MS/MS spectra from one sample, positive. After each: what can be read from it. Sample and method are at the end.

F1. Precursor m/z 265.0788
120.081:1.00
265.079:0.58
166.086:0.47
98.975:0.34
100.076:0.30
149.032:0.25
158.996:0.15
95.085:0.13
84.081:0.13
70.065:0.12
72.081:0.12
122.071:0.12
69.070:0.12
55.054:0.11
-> Ion formula probably C10H14N2NaO5+. This spectrum alone may not be enough to confirm it. Retention time: 35 s.
Possible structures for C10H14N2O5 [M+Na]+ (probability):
Thymidine, Cc1cn(C2CC(O)C(CO)O2)c(=O)[nH]c1=O 20%
Cc1cn(C2OCC(O)C2CO)c(=O)nc1O 5%
something else 75%

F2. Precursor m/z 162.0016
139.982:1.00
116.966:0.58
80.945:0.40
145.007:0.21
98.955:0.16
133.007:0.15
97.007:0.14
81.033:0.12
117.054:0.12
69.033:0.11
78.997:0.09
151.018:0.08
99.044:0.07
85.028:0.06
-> No formula scored well. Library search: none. Retention time: 66 s.

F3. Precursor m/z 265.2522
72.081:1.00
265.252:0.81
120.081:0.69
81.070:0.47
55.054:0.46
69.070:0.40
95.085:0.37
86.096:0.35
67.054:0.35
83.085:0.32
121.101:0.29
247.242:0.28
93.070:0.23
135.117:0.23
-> Losses from the precursor: H2O to 247.242. Fragments with one fitting formula: 81.070 C6H9+, 69.070 C5H9+, 55.054 C4H7+. No formula scored well. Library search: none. Retention time: 104 s.

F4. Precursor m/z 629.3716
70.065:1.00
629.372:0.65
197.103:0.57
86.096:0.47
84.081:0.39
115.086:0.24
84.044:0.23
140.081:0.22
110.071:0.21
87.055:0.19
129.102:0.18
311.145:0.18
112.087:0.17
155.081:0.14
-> Fragments with one fitting formula: 86.096 C5H12N+, 84.081 C5H10N+, 70.065 C4H8N+. No formula scored well. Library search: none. Retention time: 130 s.

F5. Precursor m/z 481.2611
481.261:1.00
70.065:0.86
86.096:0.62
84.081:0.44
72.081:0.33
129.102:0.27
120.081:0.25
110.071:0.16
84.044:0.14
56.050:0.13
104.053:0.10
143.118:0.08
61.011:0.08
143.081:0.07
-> Fragments with one fitting formula: 86.096 C5H12N+, 84.081 C5H10N+, 70.065 C4H8N+. No formula scored well. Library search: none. Retention time: 138 s.

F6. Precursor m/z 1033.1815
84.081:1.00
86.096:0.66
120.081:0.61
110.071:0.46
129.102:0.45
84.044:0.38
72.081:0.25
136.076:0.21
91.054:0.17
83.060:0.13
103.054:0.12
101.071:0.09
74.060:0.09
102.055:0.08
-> Fragments with one fitting formula: 120.081 C8H10N+, 86.096 C5H12N+, 84.081 C5H10N+. No formula scored well. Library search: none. Retention time: 147 s.

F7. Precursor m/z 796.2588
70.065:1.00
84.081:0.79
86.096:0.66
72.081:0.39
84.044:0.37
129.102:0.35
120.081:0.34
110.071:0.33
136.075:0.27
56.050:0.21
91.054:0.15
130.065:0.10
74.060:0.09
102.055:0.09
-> Fragments with one fitting formula: 86.096 C5H12N+, 84.081 C5H10N+, 70.065 C4H8N+. No formula scored well. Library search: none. Retention time: 150 s.

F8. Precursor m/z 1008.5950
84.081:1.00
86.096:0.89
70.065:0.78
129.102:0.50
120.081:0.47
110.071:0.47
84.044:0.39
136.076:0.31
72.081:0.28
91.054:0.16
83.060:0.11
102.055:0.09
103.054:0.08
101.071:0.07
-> Fragments with one fitting formula: 86.096 C5H12N+, 84.081 C5H10N+, 70.065 C4H8N+. No formula scored well. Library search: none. Retention time: 152 s.

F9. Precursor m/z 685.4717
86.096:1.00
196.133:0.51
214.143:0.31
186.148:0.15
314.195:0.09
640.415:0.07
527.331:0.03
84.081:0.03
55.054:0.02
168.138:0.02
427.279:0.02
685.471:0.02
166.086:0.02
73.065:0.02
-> Peaks explained: 196.133 C11H18NO2+, 86.096 C5H12N+. Tentatively Enniatin I, CCC(C)C1OC(=O)C(C(C)C)N(C)C(=O)C(C(C)C)OC(=O)C(C(C)C)N(C)C(=O)C(C(C)CC)OC(=O)C(C(C)C)N(C)C1=O or a related isomer (C35H61N3O9, [M+NH4]+). Class: Peptidomimetics. Retention time: 187 s.

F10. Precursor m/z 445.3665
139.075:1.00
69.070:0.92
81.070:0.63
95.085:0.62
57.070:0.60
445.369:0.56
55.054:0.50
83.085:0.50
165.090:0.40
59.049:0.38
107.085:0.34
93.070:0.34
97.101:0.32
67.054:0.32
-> Composition C29H49O3+; not identified further. A better scan would help confirm this. Retention time: 218 s.

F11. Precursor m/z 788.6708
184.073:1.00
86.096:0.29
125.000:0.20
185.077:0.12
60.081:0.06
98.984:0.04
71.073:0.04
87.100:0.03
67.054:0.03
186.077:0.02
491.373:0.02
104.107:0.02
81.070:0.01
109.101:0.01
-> Fragments with one fitting formula: 86.096 C5H12N+, 60.081 C3H10N+. No formula scored well. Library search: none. Retention time: 273 s.

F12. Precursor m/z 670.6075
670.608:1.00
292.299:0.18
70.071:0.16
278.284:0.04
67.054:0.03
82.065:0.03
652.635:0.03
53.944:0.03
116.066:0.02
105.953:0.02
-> Probably Cer 42:2;O2, C42H81NO3, as [M+Na]+. This ion alone may not settle the call. Retention time: 302 s.

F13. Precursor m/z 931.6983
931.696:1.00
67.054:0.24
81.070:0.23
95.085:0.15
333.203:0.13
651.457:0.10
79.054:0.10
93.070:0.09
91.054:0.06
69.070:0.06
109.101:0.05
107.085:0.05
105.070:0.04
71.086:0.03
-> Main product ions: 81.070 C6H9+, 67.054 C5H7+. Ion formula probably C57H96NaO8+. Retention time: 303 s.

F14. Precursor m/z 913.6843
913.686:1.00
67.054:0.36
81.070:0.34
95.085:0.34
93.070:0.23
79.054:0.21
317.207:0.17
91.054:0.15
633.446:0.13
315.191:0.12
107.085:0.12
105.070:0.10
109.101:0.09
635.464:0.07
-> Fragment formulas: 95.085 C7H11+, 93.070 C7H9+, 91.054 C7H7+, 81.070 C6H9+, 79.054 C6H7+, 67.054 C5H7+. Ion formula probably C57H94NaO7+. Retention time: 313 s.

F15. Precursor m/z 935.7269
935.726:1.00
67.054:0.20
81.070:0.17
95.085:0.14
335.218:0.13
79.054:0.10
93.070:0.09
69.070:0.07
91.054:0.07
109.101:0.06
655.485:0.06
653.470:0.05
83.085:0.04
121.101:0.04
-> Main product ions: 335.218 C18H32NaO4+, 95.085 C7H11+, 81.070 C6H9+, 67.054 C5H7+. Ion C57H100NaO8+, likely [M+Na]+ of C57H100O8; structure open. Retention time: 323 s.

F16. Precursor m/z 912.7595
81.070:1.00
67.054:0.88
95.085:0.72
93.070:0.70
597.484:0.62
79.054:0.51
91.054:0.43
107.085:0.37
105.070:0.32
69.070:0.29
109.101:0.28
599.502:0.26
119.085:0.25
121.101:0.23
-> Ion formula probably C57H102NO7+. Retention time: 323 s.

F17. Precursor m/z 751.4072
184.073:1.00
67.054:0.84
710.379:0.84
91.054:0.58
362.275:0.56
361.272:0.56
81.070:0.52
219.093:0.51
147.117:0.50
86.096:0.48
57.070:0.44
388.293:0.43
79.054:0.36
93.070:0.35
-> Fragments with one fitting formula: 91.054 C7H7+, 81.070 C6H9+, 67.054 C5H7+. No formula scored well. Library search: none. Retention time: 323 s.

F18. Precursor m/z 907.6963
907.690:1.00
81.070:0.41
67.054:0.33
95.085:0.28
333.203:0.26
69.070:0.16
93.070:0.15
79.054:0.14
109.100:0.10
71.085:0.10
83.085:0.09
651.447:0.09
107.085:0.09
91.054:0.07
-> Fragments with one fitting formula: 95.085 C7H11+, 81.070 C6H9+, 67.054 C5H7+. No formula scored well. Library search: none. Retention time: 325 s.

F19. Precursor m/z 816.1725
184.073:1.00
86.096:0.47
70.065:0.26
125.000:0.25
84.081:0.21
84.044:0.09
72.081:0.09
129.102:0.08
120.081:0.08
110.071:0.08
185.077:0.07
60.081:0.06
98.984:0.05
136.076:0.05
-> Fragments with one fitting formula: 86.096 C5H12N+, 84.081 C5H10N+, 70.065 C4H8N+. No formula scored well. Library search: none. Retention time: 353 s.

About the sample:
Sample origin: Mus musculus
Acquired on: Q Exactive
This injection: material: stomach tissue; method: C8 reverse phase, positive ESI, Q Exactive Plus, ddMS2; stomach position: right; time: 89 days; health: Chagas disease (infected)
Project: Mice GIMap Stomach Positive
